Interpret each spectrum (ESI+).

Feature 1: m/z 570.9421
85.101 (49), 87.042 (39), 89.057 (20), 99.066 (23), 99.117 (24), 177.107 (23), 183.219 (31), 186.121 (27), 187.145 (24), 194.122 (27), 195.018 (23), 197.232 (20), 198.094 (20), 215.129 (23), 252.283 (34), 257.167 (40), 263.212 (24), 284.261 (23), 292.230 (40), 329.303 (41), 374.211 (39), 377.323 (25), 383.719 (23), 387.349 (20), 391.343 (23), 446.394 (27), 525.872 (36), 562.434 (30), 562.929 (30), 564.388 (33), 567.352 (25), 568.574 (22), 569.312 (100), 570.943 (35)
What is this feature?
Small ions: 99.117 C7H15+, 85.101 C6H13+. No confident formula. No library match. tR 598 s.

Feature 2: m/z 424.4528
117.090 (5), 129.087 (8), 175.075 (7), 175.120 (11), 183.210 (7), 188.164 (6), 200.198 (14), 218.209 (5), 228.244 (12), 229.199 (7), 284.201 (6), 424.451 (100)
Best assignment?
Ion formula C28H58NO+; adduct and structure open. This scan alone may not settle the call. tR 596 s.

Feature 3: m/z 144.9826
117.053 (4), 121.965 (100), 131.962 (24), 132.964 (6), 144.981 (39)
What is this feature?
Tentative composition C5H2N2NaS+. Some main peaks are unassigned, so the spectrum may be mixed. tR 590 s.

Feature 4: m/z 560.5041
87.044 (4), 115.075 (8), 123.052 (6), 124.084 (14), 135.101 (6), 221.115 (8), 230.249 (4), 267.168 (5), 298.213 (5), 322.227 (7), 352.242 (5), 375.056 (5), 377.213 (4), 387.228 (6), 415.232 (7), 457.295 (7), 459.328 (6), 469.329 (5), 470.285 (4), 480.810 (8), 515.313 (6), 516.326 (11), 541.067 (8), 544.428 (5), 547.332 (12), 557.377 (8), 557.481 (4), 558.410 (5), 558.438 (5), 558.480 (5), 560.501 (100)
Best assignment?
Tentative composition C36H66NO3+. This scan alone may not settle the call. tR 595 s.

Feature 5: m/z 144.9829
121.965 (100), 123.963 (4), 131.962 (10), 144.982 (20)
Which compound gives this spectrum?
Reads as inorganic or metal-containing ion. tR 597 s.

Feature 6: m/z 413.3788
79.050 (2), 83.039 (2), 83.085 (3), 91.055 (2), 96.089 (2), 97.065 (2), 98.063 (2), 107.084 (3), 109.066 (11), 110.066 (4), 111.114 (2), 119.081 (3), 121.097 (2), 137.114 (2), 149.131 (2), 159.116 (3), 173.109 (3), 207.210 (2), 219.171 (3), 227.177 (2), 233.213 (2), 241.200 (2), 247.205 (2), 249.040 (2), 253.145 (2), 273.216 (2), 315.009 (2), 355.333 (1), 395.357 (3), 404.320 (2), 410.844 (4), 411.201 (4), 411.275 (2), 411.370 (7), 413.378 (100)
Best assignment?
Tentative composition C29H49O+. tR 591 s.

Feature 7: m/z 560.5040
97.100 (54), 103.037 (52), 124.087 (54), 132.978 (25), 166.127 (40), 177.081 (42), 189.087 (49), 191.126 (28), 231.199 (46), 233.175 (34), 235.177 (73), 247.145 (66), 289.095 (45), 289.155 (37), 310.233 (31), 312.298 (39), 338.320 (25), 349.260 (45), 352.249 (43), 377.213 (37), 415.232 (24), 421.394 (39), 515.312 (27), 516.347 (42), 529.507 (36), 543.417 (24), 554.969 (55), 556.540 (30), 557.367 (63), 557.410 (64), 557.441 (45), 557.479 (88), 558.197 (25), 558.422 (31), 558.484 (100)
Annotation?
Tentative composition C36H66NO3+. This scan alone may not settle the call. tR 595 s.

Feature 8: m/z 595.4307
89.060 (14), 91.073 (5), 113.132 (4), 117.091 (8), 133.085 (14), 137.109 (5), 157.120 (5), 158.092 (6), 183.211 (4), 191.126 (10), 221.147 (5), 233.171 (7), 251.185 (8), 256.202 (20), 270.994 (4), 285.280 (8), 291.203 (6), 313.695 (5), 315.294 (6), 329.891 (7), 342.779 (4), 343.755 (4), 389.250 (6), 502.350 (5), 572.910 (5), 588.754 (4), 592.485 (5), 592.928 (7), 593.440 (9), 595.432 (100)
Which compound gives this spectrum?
Small ions: 113.132 C8H17+, 89.060 C4H9O2+. Often a marker: 89.060 (polyethylene glycol unit); isomers are possible. No confident formula. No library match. tR 589 s.

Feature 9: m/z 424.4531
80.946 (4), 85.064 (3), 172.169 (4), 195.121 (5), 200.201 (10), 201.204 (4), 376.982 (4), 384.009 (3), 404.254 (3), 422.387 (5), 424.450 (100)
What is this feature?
Tentative composition C28H58NO+. This scan alone may not settle the call. tR 599 s.

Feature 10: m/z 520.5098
82.063 (5), 109.101 (5, C8H13+), 123.118 (5, C9H15+), 175.978 (5), 217.155 (6), 252.274 (14), 256.263 (6, C16H34NO+), 263.149 (5), 264.267 (100, C18H34N+), 265.272 (25), 266.278 (6), 282.235 (8), 282.277 (26, C18H36NO+), 283.195 (4), 284.288 (5), 327.300 (4), 358.820 (7), 377.227 (5), 435.201 (5), 479.288 (4), 479.324 (18), 491.504 (4), 502.493 (8), 503.291 (12), 517.491 (5), 518.339 (9), 520.505 (78, precursor)
Which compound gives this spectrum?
Ion formula C34H66NO2+; adduct and structure open. Class: Sphingolipids. This scan alone may not settle the call. tR 594 s.

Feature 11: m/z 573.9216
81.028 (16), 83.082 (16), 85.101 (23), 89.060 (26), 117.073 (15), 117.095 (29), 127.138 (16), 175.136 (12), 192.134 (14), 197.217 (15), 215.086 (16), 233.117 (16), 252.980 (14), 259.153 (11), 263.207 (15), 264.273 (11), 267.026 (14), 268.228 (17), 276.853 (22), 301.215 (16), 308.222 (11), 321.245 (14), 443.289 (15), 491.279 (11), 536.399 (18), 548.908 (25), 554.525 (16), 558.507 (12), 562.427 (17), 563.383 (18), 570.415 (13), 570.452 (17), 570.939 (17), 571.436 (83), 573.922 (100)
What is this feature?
Small ions: 89.060 C4H9O2+, 85.101 C6H13+. Often a marker: 89.060 (polyethylene glycol unit); isomers are possible. No confident formula. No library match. tR 596 s.

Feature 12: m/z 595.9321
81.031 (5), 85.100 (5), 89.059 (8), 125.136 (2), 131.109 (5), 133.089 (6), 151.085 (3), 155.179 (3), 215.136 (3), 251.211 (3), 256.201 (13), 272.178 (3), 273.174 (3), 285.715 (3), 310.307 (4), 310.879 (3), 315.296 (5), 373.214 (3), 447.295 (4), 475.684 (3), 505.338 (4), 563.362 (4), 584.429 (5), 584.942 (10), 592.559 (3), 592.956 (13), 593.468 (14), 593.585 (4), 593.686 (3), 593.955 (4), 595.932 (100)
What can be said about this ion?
Small ions: 155.179 C11H23+, 89.059 C4H9O2+. Often a marker: 89.059 (polyethylene glycol unit); isomers are possible. No confident formula. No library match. tR 594 s.

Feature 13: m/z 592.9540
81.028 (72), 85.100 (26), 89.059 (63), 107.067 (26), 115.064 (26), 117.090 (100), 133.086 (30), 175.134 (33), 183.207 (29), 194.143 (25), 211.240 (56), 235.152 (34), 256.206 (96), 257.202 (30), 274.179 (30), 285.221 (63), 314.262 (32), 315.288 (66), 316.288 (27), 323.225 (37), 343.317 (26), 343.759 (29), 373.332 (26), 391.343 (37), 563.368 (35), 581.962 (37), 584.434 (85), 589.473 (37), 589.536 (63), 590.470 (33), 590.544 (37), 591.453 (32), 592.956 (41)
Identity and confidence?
Small ions: 133.086 C6H13O3+, 89.059 C4H9O2+, 85.100 C6H13+. Often a marker: 133.086 (polyethylene glycol unit), 89.059 (polyethylene glycol unit); isomers are possible. No confident formula. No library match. tR 591 s.

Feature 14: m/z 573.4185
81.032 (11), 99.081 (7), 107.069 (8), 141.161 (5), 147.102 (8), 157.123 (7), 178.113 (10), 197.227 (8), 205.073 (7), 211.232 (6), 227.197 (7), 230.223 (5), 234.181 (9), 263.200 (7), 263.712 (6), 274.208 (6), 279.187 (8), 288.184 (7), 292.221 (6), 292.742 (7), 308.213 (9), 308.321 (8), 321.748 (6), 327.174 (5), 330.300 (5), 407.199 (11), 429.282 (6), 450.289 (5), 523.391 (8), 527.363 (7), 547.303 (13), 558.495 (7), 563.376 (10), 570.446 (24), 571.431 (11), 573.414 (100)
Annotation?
Small ions: 157.123 C9H17O2+, 147.102 C7H15O3+, 99.081 C6H11O+. No confident formula. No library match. tR 598 s.

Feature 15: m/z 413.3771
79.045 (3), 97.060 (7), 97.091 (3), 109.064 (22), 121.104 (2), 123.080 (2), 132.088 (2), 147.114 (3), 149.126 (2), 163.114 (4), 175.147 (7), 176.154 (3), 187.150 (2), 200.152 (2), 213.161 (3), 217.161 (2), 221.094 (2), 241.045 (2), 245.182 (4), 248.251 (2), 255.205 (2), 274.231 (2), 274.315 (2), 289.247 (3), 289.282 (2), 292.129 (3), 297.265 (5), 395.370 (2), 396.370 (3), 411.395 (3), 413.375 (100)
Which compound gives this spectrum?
Ion formula C29H49O+; adduct and structure open. tR 593 s.

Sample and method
Organism or sample type: Homo sapiens
Acquired on: maXis
Study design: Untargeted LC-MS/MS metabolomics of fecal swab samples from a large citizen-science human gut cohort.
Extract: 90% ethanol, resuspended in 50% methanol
Material: feces
Study: AmericanGut3K dataset
Keywords: Fecal
Repository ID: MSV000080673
